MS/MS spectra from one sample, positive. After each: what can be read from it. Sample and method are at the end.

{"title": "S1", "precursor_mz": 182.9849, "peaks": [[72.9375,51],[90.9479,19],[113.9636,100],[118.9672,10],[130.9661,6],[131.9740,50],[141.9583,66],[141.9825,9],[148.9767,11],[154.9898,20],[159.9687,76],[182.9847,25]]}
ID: Reads as inorganic or metal-containing ion. It comes off at 1154 s.

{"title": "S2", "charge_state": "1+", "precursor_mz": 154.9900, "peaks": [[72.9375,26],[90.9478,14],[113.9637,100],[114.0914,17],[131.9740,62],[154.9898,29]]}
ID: Reads as inorganic or metal-containing ion. It comes off at 1166 s.

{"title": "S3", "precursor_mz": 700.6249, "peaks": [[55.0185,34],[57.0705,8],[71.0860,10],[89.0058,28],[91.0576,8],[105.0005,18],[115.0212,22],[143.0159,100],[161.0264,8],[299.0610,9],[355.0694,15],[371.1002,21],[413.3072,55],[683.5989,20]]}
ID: Mass differences fit NH3 to 683.5989. It comes off at 1170 s.

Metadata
Species: Solanum cladotrichum
Instrument: Q Exactive Plus
Preparation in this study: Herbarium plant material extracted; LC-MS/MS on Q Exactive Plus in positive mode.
Material: herbarium plant specimen
Method: positive mode, Q Exactive Plus
Study: RFA Herbarium Solanum samples 2018
